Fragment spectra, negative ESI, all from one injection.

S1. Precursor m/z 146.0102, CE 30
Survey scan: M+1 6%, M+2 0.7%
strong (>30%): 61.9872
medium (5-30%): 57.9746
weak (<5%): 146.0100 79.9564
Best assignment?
Likely inorganic or metal-containing ion. This scan alone may not settle the call. (p = 0.78). Elutes at 15.5 min.

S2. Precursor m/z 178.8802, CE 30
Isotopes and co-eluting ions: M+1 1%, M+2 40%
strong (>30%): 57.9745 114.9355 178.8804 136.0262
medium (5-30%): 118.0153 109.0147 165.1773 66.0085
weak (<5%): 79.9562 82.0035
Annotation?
Likely inorganic or metal-containing ion. (p = 0.80). Elutes at 15.5 min.

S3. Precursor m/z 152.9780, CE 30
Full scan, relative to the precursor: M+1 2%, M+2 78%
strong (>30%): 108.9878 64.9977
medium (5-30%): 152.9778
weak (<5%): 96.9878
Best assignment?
Likely inorganic or metal-containing ion. (p = 0.80). Elutes at 15.6 min.

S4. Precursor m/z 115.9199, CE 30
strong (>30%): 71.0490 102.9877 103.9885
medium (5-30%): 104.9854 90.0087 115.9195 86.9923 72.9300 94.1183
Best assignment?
Likely inorganic or metal-containing ion. This scan alone may not settle the call. (p = 0.74) The spectrum may be mixed. Elutes at 15.5 min.

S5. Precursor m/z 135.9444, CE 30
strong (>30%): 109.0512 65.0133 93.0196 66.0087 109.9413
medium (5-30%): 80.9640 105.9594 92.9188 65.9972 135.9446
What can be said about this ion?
Likely inorganic or metal-containing ion. This scan alone may not settle the call. (p = 0.74) The spectrum may be mixed. Elutes at 15.5 min.

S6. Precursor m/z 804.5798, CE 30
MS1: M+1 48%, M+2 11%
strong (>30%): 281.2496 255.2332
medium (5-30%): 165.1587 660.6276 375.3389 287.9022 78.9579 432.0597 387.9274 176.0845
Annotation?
Probably PC 34:1, C42H82NO8P, as [M+HCOO]-. (p = 0.85). Elutes at 15.3 min.
Peak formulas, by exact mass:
281.2496 = C18H33O2-
255.2332 = C16H31O2-

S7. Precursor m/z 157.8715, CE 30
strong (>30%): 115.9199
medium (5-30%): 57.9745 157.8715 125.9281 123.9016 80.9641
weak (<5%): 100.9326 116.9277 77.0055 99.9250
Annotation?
Likely inorganic or metal-containing ion. (p = 0.80) The spectrum may be mixed. Elutes at 15.4 min.

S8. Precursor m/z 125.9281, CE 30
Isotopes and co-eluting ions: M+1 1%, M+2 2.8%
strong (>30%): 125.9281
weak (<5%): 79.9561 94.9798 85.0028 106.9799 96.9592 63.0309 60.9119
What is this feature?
Likely inorganic or metal-containing ion. (p = 0.80). Elutes at 15.4 min.

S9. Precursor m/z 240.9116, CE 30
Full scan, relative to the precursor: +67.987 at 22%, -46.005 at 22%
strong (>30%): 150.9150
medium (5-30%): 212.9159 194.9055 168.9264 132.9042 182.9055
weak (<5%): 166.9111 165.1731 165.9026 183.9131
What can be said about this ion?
Likely inorganic or metal-containing ion. (p = 0.80). Elutes at 15.6 min.

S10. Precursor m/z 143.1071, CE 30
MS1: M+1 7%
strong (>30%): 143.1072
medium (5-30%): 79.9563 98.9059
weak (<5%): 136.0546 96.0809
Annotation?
Ion formula probably C8H15O2-. Elutes at 15.6 min.

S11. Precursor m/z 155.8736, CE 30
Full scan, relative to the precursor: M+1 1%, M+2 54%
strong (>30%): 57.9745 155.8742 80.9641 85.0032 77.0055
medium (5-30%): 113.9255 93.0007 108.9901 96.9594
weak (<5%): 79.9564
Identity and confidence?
Likely inorganic or metal-containing ion. This scan alone may not settle the call. (p = 0.78). Elutes at 15.4 min.

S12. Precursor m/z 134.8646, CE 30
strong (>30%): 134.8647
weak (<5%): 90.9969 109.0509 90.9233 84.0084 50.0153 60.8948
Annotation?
Likely inorganic or metal-containing ion. This scan alone may not settle the call. (p = 0.77). Elutes at 15.6 min.

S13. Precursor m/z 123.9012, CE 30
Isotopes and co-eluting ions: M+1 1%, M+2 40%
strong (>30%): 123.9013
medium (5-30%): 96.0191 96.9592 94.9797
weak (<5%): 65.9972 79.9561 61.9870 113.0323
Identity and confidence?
Likely inorganic or metal-containing ion. This scan alone may not settle the call. (p = 0.78). Elutes at 15.4 min.

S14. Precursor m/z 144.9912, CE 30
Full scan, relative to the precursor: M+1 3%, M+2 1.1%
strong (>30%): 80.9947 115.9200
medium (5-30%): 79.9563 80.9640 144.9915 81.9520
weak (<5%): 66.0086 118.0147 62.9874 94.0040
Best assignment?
Likely inorganic or metal-containing ion. (p = 0.80). Elutes at 15.4 min.

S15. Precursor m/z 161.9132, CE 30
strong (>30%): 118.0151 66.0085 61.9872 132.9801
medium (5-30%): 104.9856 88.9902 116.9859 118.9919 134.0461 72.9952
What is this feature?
Likely inorganic or metal-containing ion. This scan alone may not settle the call. (p = 0.73) The spectrum may be mixed. Elutes at 15.5 min.

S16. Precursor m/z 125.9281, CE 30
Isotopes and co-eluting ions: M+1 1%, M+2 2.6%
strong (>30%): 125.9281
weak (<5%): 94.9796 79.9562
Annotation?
Likely inorganic or metal-containing ion. This scan alone may not settle the call. (p = 0.78). Elutes at 15.5 min.

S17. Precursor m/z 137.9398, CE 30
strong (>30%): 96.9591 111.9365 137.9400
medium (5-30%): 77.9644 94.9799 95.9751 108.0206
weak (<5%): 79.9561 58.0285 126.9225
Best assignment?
Likely inorganic or metal-containing ion. (p = 0.80) The spectrum may be mixed. Elutes at 15.4 min.

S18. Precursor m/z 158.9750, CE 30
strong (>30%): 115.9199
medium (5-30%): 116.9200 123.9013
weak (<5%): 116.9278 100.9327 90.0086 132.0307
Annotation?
Likely inorganic or metal-containing ion. (p = 0.80) The spectrum may be mixed. Elutes at 15.4 min.

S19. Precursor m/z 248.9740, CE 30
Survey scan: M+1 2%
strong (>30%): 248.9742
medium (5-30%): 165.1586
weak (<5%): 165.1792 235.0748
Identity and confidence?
Likely inorganic or metal-containing ion. This scan alone may not settle the call. (p = 0.78). Elutes at 15.4 min.

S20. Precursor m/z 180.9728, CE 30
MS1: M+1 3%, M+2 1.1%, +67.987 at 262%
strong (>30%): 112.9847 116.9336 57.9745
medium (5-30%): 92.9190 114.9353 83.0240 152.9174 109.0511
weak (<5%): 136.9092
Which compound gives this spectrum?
Likely inorganic or metal-containing ion. (p = 0.80). Elutes at 15.5 min.

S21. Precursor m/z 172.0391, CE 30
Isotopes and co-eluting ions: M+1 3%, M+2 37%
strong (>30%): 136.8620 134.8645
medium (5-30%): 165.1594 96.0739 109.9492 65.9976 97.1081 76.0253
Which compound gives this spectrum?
Likely inorganic or metal-containing ion. (p = 0.80). Elutes at 15.5 min.

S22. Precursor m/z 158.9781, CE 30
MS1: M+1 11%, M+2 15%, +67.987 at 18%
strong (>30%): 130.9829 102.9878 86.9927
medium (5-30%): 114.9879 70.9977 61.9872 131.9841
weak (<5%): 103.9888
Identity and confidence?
Reads as magnesium adduct ion (MgC3H3O6-). This scan alone may not settle the call. (p = 0.68). Elutes at 15.7 min.

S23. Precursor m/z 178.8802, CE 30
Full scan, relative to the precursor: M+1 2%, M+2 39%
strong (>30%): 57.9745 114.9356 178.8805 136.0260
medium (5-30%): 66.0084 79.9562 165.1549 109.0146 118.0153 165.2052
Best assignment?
Likely inorganic or metal-containing ion. (p = 0.80). Elutes at 15.3 min.

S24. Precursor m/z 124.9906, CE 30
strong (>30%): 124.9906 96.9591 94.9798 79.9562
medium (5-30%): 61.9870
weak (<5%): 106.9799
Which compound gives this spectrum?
Likely inorganic or metal-containing ion. (p = 0.80). Elutes at 15.4 min.

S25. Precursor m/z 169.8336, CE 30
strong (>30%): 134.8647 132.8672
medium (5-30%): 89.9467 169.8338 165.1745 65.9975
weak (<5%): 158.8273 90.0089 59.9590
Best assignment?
Likely inorganic or metal-containing ion. (p = 0.80) The spectrum may be mixed. Elutes at 15.5 min.

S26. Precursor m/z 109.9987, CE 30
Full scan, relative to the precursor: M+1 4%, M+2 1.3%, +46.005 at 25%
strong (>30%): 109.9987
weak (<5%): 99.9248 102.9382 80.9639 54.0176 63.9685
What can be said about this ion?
Likely inorganic or metal-containing ion. (p = 0.65). Elutes at 15.3 min.

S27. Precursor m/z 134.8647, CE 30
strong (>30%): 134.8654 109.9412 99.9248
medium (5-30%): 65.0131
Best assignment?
Likely inorganic or metal-containing ion. (p = 0.80) The spectrum may be mixed. Elutes at 15.4 min.

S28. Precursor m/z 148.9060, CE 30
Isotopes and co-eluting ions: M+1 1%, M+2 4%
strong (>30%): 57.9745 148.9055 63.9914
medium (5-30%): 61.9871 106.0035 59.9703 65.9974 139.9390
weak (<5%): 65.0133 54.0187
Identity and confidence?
Likely inorganic or metal-containing ion. (p = 0.80). Elutes at 15.4 min.

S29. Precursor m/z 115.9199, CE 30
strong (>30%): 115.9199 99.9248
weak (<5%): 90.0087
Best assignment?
Likely inorganic or metal-containing ion. (p = 0.80). Elutes at 15.4 min.

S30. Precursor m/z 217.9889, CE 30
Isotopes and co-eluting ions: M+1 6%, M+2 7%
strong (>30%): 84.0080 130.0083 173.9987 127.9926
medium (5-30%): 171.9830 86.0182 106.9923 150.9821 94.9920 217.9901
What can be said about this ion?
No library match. No formula scored well. Mass differences fit CO2 to 173.9987, CH2O2 to 171.9830. Elutes at 15.7 min.

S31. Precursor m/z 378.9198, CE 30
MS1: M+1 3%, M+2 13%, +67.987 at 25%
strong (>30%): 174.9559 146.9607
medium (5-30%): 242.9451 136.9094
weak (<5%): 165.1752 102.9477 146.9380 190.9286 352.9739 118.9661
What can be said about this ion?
Likely inorganic or metal-containing ion. (p = 0.80). Elutes at 15.6 min.

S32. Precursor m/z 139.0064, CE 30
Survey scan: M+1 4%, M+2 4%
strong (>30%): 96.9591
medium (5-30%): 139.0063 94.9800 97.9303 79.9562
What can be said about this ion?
Likely formula C3H8O4S ([M-H]-, ion C3H7O4S-). Elutes at 15.5 min.

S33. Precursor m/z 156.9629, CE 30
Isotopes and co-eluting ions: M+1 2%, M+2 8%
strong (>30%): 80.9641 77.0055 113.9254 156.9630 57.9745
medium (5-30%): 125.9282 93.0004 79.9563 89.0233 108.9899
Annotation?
Likely inorganic or metal-containing ion. (p = 0.80). Elutes at 15.5 min.

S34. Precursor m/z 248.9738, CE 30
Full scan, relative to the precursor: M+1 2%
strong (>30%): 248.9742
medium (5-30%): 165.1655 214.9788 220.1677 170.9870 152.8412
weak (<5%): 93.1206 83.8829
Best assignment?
Likely inorganic or metal-containing ion. This scan alone may not settle the call. (p = 0.78). Elutes at 15.5 min.

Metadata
Mass spectrometer: Thermo Q Exactive Orbitrap
Run type: pooled QC
Method: negative mode, reversed phase
Sample: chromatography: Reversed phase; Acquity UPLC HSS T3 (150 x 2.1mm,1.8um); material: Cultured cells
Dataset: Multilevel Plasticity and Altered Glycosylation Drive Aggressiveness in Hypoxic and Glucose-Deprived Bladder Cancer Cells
